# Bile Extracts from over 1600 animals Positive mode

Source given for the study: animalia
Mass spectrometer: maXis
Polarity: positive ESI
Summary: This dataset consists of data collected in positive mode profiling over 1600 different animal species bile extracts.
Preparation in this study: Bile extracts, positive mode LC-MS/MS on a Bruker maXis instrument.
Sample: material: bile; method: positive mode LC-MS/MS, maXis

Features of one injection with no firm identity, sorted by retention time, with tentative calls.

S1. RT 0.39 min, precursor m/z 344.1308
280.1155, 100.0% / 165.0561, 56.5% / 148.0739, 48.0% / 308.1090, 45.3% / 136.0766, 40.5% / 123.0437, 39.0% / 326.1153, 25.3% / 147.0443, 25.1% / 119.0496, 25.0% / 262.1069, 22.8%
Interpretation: [M+H]+ of C15H21NO8; probably N-Fructosyl tyrosine, O=C(O)C(Cc1ccc(O)cc1)NCC1(O)OC(CO)C(O)C1O or a near isomer. Class: Carboxylic acids and derivatives.
Ranked candidates for C15H21NO8 [M+H]+: N-(1-deoxy-fructopyranos-1-yl)-tyrosine betaine, O=C(O)C(Cc1ccc(O)cc1)NCC1(O)OCC(O)C(O)C1O: 0.16 | N-Fructosyl tyrosine, O=C(O)C(Cc1ccc(O)cc1)NCC1(O)OC(CO)C(O)C1O: 0.16 | O=C(O)C(Cc1ccc(O)cc1)NCC(=O)C(O)C(O)C(O)CO: 0.04 | other: 0.64
Peak assignments: m/z 280.1155 C14H18NO5+ | m/z 262.1069 C14H16NO4+ | m/z 165.0561 C12H7N+• | m/z 147.0443 C9H7O2+ | m/z 123.0437 C7H7O2+ | m/z 119.0496 C8H7O+

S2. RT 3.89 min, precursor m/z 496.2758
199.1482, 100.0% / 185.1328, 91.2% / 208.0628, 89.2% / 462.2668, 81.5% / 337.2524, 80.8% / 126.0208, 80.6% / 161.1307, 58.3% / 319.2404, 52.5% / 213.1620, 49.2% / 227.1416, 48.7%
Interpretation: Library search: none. No confident formula.

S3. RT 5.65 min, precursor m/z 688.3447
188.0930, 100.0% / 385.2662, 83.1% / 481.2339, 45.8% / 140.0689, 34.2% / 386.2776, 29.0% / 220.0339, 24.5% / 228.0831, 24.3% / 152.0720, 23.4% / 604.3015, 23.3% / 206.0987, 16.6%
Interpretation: Tentative composition C33H55NO12P+. This scan alone may not settle the call.
Peak assignments: m/z 604.3015 C32H47NO8P+ | m/z 481.2339 C25H38O7P+

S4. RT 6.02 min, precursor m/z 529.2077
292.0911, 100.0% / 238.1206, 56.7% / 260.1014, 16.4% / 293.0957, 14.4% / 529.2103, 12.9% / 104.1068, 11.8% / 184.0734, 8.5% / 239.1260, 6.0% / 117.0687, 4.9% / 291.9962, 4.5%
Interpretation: Best structure, with high confidence: Asperphenamate, O=C(NC(COC(=O)C(Cc1ccccc1)NC(=O)c1ccccc1)Cc1ccccc1)c1ccccc1 (C32H30N2O4, [M+Na]+).

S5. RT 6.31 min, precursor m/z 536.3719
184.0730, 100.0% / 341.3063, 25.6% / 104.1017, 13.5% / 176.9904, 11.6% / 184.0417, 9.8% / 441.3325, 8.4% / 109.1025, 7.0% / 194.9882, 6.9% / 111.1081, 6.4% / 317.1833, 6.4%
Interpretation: Likely formula C27H54NO7P ([M+H]+, ion C27H55NO7P+). This scan alone may not settle the call.
Ranked candidates for C27H54NO7P [M+H]+: CCCCCCC1CC1CCCCCCCCCC(=O)OCC(O)COP(=O)([O-])OCC[N+](C)(C)C: 0.15 | other: 0.85
Peak assignments: m/z 441.3325 C22H50O6P+ | m/z 341.3063 C24H39N+• | m/z 184.0730 C5H15NO4P+

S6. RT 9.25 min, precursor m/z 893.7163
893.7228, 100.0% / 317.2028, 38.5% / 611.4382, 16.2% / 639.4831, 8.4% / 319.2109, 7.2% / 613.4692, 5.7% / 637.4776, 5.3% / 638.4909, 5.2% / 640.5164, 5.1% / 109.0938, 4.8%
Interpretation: Tentative composition C55H98NaO7+. The call may need more than this one scan.
